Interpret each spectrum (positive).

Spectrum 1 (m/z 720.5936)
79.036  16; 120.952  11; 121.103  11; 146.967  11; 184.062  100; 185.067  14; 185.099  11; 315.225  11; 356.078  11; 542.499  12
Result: Tentative composition C40H83NO7P+. A better scan would help confirm this. Much of the strong signal is not assigned to this ion. Retention 8.3 min.

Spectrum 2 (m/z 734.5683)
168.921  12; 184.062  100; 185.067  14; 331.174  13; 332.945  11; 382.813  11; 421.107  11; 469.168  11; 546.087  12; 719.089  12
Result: Tentative composition C40H81NO8P+. Much of the strong signal is not assigned to this ion. Retention 5.9 min.

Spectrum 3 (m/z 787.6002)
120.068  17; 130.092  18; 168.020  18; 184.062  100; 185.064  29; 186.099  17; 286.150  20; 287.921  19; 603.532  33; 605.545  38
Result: Tentative composition C44H85NO8P+. The selected precursor is its M+1 isotope peak. Retention 6.6 min.

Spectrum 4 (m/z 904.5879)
184.061  22; 226.939  39; 283.013  21; 341.293  24; 342.302  18 <C20H40NO3+>; 625.518  25; 627.534  100 <C41H71O4+>; 628.534  94; 629.543  22; 630.549  20
Result: Tentative composition C47H87NO13P+. Retention 13.2 min.

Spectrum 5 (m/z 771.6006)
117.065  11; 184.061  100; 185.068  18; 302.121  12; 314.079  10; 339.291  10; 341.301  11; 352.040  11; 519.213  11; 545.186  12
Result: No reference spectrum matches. No formula scored well. Retention 7.0 min.

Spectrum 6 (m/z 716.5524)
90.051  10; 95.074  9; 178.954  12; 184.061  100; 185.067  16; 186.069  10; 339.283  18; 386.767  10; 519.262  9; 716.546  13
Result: Tentative composition C40H79NO7P+. A better scan would help confirm this. Retention 9.1 min.

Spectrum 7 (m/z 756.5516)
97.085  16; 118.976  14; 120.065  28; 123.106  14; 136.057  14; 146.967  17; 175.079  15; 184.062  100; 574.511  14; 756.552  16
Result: Tentative composition C42H79NO8P+. A better scan would help confirm this. Retention 6.7 min.

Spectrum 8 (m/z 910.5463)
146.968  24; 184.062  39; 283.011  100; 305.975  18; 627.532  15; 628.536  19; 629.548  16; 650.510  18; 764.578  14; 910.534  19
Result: Tentative composition C47H83NaO13P+. The selected precursor is its M+1 isotope peak. Retention 9.1 min.

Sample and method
Instrument: maXis
Method: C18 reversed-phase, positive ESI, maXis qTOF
Run type: blank
Study: Cross Sectional CF Sputum Samples
Accession: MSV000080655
